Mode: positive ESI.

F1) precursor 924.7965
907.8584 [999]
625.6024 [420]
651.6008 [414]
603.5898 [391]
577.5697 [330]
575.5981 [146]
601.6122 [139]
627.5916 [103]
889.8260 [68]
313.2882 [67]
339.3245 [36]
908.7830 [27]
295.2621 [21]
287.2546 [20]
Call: Peaks explained: 627.5916 C39H79O5+, 577.5697 C42H73+, 313.2882 C23H37+. Ion formula probably C59H106NO6+. Retention time: 27.3 min.

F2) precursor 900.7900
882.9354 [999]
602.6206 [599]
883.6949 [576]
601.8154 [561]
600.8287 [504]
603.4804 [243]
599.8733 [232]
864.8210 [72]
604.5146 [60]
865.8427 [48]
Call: Ion formula probably C57H104NO6+. The selected precursor is its M+2 isotope peak. Retention time: 27.1 min.

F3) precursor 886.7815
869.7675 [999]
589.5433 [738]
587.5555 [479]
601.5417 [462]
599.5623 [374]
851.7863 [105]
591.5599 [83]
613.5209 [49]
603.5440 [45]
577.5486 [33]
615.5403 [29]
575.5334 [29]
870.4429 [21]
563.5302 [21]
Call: Fragments: 613.5209 C40H69O4+, 601.5417 C36H73O6+, 599.5623 C37H75O5+. Ion formula probably C56H104NO6+. Retention time: 27.3 min.

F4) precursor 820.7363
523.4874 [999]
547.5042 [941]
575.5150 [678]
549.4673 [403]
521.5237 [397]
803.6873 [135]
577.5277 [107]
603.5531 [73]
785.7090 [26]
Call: Ion formula probably C51H98NO6+. Some main peaks are unassigned, so the spectrum may be mixed. Retention time: 27.0 min.

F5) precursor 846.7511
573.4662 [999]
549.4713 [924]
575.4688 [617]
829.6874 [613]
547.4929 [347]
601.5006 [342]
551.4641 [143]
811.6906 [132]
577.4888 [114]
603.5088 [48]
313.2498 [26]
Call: Ion formula probably C53H100NO6+. A better scan would help confirm this. Retention time: 27.1 min.

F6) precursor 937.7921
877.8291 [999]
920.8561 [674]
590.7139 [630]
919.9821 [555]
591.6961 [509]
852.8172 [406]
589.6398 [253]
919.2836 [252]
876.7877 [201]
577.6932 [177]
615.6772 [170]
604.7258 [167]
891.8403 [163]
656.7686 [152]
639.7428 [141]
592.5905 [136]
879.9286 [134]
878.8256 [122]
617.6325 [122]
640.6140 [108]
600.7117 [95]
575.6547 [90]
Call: Ion formula probably C59H105N2O6+. This ion alone may not settle the call. Retention time: 26.9 min.

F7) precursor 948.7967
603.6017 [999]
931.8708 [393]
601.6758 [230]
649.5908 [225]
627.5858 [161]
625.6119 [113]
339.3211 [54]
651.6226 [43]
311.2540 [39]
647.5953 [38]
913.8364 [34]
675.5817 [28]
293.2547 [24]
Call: Composition C61H106NO6+; not identified further. A better scan would help confirm this. Retention time: 27.2 min.

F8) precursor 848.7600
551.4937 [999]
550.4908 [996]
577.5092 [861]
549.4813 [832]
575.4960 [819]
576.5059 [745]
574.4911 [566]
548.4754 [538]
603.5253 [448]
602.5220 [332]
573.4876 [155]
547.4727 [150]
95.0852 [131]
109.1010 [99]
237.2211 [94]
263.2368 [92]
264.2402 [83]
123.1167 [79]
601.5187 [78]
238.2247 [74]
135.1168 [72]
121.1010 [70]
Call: Ion formula probably C53H100NO6+. The selected precursor is its M+2 isotope peak. Retention time: 27.0 min.

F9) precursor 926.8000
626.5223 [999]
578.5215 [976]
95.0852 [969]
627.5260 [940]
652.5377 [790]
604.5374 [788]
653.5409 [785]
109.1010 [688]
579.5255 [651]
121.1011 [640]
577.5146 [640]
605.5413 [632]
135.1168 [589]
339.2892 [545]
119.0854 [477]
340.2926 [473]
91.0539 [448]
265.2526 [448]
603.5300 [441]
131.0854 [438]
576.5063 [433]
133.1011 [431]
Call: Composition C59H106NO6+; not identified further. Likely class: Glycerolipids. The selected precursor is its M+2 isotope peak. Confidence 0.94. Retention time: 27.3 min.

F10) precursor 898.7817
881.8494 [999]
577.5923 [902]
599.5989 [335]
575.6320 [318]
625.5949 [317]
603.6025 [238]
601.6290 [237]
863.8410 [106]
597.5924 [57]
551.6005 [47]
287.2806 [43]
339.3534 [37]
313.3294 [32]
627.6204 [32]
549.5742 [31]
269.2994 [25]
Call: Peaks explained: 625.5949 C43H77O2+, 601.6290 C42H81O+, 599.5989 C38H79O4+, 577.5923 C39H77O2+. Ion formula probably C57H104NO6+. Confidence 0.70. Retention time: 27.3 min.

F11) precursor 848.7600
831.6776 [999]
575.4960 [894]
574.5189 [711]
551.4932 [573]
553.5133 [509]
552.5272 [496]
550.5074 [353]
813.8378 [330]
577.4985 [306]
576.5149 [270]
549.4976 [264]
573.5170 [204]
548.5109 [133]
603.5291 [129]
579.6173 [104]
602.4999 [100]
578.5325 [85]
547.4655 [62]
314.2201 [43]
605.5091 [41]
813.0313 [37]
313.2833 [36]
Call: Ion formula probably C53H100NO6+. The selected precursor is its M+2 isotope peak. Retention time: 27.2 min.

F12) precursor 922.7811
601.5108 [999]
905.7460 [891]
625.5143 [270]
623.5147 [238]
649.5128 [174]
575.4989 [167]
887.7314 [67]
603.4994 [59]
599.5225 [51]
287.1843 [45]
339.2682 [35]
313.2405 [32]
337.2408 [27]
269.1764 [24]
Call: Composition C59H104NO6+; not identified further. A better scan would help confirm this. Retention time: 26.9 min.

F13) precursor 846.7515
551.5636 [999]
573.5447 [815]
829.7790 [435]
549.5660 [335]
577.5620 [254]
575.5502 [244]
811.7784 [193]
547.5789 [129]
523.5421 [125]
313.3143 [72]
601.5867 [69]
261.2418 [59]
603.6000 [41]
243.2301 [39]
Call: Composition C53H100NO6+; not identified further. Likely class: Glycerolipids. A better scan would help confirm this. Confidence 0.98. Retention time: 27.3 min.

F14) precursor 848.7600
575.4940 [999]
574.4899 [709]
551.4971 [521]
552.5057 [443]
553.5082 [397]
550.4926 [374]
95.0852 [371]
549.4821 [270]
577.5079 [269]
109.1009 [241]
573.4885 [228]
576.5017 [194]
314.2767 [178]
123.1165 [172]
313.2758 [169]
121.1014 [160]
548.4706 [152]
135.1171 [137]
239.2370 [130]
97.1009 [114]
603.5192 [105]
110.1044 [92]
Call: Composition C53H100NO6+; not identified further. The selected precursor is its M+2 isotope peak. Retention time: 27.2 min.

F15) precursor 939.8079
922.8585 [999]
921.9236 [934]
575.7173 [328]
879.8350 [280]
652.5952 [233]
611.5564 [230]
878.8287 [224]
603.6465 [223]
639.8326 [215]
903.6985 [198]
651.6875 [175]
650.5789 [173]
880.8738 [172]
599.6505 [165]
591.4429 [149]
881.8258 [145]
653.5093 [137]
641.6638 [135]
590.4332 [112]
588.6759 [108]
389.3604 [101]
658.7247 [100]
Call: Ion formula probably C59H107N2O6+. This ion alone may not settle the call. Retention time: 27.1 min.

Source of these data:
MS platform: LTQ Velos ETD
Method: LC-MS/MS lipidomics positive mode
Run type: pooled QC
Data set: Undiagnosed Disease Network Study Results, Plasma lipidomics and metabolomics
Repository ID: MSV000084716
